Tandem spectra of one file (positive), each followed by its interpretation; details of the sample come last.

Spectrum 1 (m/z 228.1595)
95.049 100 C6H7O+
99.044 4 C5H7O2+
147.117 11 C11H15+
153.091 50 C9H13O2+
165.127 5 C11H17O+
175.112 4 C12H15O+
193.122 5 C12H17O2+
210.148 3
211.133 5 C12H19O3+
228.160 2 precursor
Interpretation: The ion is C12H22NO3+. This scan alone may not settle the call. (p = 0.98). RT = 5.6 min

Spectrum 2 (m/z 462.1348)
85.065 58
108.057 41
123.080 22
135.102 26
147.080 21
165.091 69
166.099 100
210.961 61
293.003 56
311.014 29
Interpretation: By mass alone: 165.091 C10H13O2+, 135.102 C6H15O3+, 85.065 C5H9O+. Formula: undetermined. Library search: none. RT = 7.4 min

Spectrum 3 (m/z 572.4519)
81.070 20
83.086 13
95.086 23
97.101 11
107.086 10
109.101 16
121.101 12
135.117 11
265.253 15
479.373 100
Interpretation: Ranked ion formulas (unconfirmed): C32H62NO7+ (score 0.86, explains 90%). Assuming C32H62NO7+: peaks explained: 479.373 C29H51O5+, 265.253 C18H33O+, 135.117 C10H15+, 109.101 C8H13+, 107.086 C8H11+, 97.101 C7H13+, 95.086 C7H11+, 83.086 C6H11+, 81.070 C6H9+. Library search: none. RT = 12.3 min

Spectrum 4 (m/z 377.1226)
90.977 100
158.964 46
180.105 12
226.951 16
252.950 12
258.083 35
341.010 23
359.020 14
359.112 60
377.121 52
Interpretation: Neutral losses: H2O to 359.112. Formula: undetermined. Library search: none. RT = 0.6 min

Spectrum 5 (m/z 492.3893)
81.070 22 C6H9+
95.086 21 C7H11+
133.101 24
134.096 69 C9H12N+
135.100 32
153.139 89
199.133 65 C11H19O3+
213.149 57 C12H21O3+
228.159 27 C12H22NO3+
283.263 100 C18H35O2+
Interpretation: Best ion formula, uncertain: C26H54NO7+. This ion alone may not settle the call. (p = 0.80). RT = 11.4 min

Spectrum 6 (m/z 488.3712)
93.070 11 C7H9+
95.086 7 C7H11+
133.101 13
151.112 10 C10H15O+
165.091 10 C10H13O2+
169.122 12 C10H17O2+
183.102 9 C10H15O3+
229.180 12 C13H25O3+
257.175 19 C14H25O4+
488.371 100 precursor
Interpretation: C28H51NNaO4+; most likely C28H51NO4 as [M+Na]+. No structure assigned. This ion alone may not settle the call. (p = 0.74). RT = 11.3 min

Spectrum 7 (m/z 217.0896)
93.070 28 C7H9+
95.049 26 C6H7O+
109.065 98 C7H9O+
117.037 57 C5H9OS+
125.096 44 C8H13O+
149.096 39 C10H13O+
159.048 56 C7H11O2S+
167.107 100 C10H15O2+
199.079 36 C10H15O2S+
217.088 86 precursor
Interpretation: Best ion formula, uncertain: C10H17O3S+. (p = 0.80). RT = 2.8 min

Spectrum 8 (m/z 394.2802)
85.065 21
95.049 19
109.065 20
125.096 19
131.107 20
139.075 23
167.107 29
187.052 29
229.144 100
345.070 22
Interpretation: By mass alone: 167.107 C10H15O2+, 139.075 C8H11O2+, 131.107 C7H15O2+, 125.096 C8H13O+, 109.065 C7H9O+, 95.049 C6H7O+, 85.065 C5H9O+. Ranked ion formulas (unconfirmed): C19H40NO7+ (score 0.28, explains 69%). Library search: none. RT = 9.3 min

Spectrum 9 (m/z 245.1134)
81.070 5 C6H9+
93.070 5 C7H9+
95.086 6 C7H11+
109.065 5 C7H9O+
123.081 7
165.091 6
186.100 20
209.092 5 C10H13N2O3+
230.090 11 C9H14N2O5+•
245.113 100 precursor
Interpretation: Tentatively Palythine, COC1=C(N)CC(O)(CO)CC1=NCC(=O)O (C10H16N2O5, [M+H]+). Class: Carboxylic acids and derivatives. (p = 0.54). RT = 0.8 min.
Chance of each structure for C10H16N2O5 [M+H]+: Palythine, COC1=C(N)CC(O)(CO)CC1=NCC(=O)O, p=0.54 | other, p=0.46

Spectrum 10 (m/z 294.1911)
87.044 12 C4H7O2+
101.060 9 C5H9O2+
115.075 20 C6H11O2+
117.091 47 C6H13O2+
125.060 29 C7H9O2+
135.102 24 C6H15O3+
143.070 13 C7H11O3+
169.086 19
187.096 100
241.143 11 C13H21O4+
Interpretation: Best ion formula, uncertain: C13H28NO6+. (p = 0.54). RT = 6.2 min

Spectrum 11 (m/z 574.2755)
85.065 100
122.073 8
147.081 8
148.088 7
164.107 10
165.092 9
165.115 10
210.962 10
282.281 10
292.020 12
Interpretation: By mass alone: 164.107 C10H14NO+, 85.065 C5H9O+. Ranked ion formulas (unconfirmed): C29H40N3O9+ (score 0.19, explains 84%). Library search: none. RT = 12.3 min

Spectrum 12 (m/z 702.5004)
85.065 13 C5H9O+
89.060 15 C4H9O2+
95.086 9 C7H11+
99.044 8 C5H7O2+
107.086 10 C8H11+
109.065 10 C7H9O+
111.080 9 C7H11O+
133.086 9
153.091 9 C9H13O2+
227.201 100 C14H27O2+
Interpretation: C34H72NO13+; most likely C34H68O13 as [M+NH4]+. No structure assigned. This scan alone may not settle the call. (p = 0.92). RT = 10.6 min.
Chance of each structure for C34H68O13 [M+NH4]+: CCCCCCCCCCCC(=O)OCCOCCOCCOCCOCCOCCOCCOCCOCCOCCOCCO, p=0.30 | other, p=0.70

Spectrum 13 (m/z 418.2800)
85.065 43 C5H9O+
99.044 39 C5H7O2+
109.065 46 C7H9O+
123.080 42
151.112 46 C10H15O+
207.138 49 C13H19O2+
223.133 73 C13H19O3+
251.164 42
333.206 88 C20H29O4+
351.217 100 C20H31O5+
Interpretation: Best ion formula, uncertain: C21H40NO7+. (p = 0.59). RT = 6.6 min

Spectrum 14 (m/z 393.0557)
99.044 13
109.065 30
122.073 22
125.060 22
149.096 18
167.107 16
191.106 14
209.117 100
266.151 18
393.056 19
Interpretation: By mass alone: 167.107 C10H15O2+, 149.096 C10H13O+, 125.060 C7H9O2+, 109.065 C7H9O+, 99.044 C5H7O2+. Ranked ion formulas (unconfirmed): C16H18BrN4O3+ (score 0.37, explains 90%); C19H18ClO5S+ (score 0.13, explains 90%). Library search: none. RT = 7.7 min

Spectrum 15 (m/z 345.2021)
100.112 3 C6H14N+
186.100 10
199.109 1 C9H15N2O3+
200.115 3
227.139 5 C11H19N2O3+
271.129 4 C12H19N2O5+
286.189 10
310.093 2
330.179 5 C15H26N2O6+•
345.203 100 precursor
Interpretation: C16H29N2O6+; most likely C16H28N2O6 as [M+H]+. No structure assigned. Class: Carboxylic acids and derivatives. (p = 0.84). RT = 2.0 min

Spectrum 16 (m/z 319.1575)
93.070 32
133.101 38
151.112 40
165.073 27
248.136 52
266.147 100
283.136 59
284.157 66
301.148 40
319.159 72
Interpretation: Neutral losses: H2O to 301.148, 2 H2O to 283.136. By mass alone: 151.112 C10H15O+, 93.070 C7H9+. Formula: undetermined. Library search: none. RT = 3.9 min

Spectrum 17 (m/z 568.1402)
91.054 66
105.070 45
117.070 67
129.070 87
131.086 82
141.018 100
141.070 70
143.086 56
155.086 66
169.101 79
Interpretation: By mass alone: 169.101 C13H13+, 155.086 C12H11+, 143.086 C11H11+, 141.070 C11H9+, 141.018 C6H5O4+, 131.086 C10H11+, 129.070 C10H9+, 117.070 C9H9+, 105.070 C8H9+. Ranked ion formulas (unconfirmed): C23H26N3O14+ (score 0.08, explains 94%). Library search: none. RT = 8.9 min

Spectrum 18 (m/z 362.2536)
95.086 45 C7H11+
97.065 77 C6H9O+
123.080 58
125.096 92 C8H13O+
141.091 100 C8H13O2+
183.102 25 C10H15O3+
193.122 28 C12H17O2+
211.133 31
277.180 53 C17H25O3+
295.191 80 C17H27O4+
Interpretation: Best ion formula, uncertain: C18H36NO6+. (p = 0.61). RT = 9.0 min

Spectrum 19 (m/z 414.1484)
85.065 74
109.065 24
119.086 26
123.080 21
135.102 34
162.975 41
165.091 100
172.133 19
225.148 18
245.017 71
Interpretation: By mass alone: 172.133 C9H18NO2+, 165.091 C10H13O2+, 135.102 C6H15O3+, 119.086 C9H11+, 109.065 C7H9O+, 85.065 C5H9O+. Formula: undetermined. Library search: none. RT = 7.2 min

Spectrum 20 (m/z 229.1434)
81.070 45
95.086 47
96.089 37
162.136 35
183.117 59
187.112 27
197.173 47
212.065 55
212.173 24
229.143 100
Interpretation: The ion is C12H21O4+. May be an in-source fragment. RT = 8.6 min

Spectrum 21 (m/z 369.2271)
101.060 100 C5H9O2+
102.063 38
107.086 13 C8H11+
109.065 15 C7H9O+
135.080 24 C9H11O+
153.091 20 C9H13O2+
165.091 13 C10H13O2+
183.102 27 C10H15O3+
189.127 14 C13H17O+
333.206 36 C20H29O4+
Interpretation: C20H33O6+; most likely C20H32O6 as [M+H]+. No structure assigned. (p = 0.73). RT = 7.2 min

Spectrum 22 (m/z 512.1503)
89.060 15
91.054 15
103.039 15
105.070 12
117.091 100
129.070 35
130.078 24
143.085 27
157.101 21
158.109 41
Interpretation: By mass alone: 157.101 C12H13+, 143.085 C11H11+, 129.070 C10H9+, 117.091 C6H13O2+, 105.070 C8H9+, 103.039 C4H7O3+, 91.054 C7H7+, 89.060 C4H9O2+. Possible markers: 91.054 (benzyl or tropylium), 89.060 (polyethylene glycol unit). Formula: undetermined. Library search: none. RT = 9.9 min

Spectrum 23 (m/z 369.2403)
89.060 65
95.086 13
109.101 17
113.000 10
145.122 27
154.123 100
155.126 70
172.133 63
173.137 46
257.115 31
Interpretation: By mass alone: 172.133 C9H18NO2+, 154.123 C9H16NO+, 145.122 C8H17O2+, 109.101 C8H13+, 95.086 C7H11+, 89.060 C4H9O2+. Possible markers: 89.060 (polyethylene glycol unit). Formula: undetermined. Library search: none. RT = 10.0 min

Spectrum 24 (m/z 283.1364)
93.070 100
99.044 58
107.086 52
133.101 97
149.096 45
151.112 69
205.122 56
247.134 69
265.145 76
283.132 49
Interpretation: By mass alone: 151.112 C10H15O+, 149.096 C10H13O+, 107.086 C8H11+, 99.044 C5H7O2+, 93.070 C7H9+. Formula: undetermined. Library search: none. RT = 5.8 min

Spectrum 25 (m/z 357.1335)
95.049 6 C6H7O+
95.086 4
105.034 16 C7H5O+
107.086 4
109.065 4
109.101 3
119.049 34 C8H7O+
147.044 14 C9H7O2+
149.060 100 C9H9O2+
191.070 3
Interpretation: C20H21O6+; most likely C20H20O6 as [M+H]+. No structure assigned. (p = 0.85). RT = 9.6 min

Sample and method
Source given for the study: environmental samples
Instrument: Q Exactive
Study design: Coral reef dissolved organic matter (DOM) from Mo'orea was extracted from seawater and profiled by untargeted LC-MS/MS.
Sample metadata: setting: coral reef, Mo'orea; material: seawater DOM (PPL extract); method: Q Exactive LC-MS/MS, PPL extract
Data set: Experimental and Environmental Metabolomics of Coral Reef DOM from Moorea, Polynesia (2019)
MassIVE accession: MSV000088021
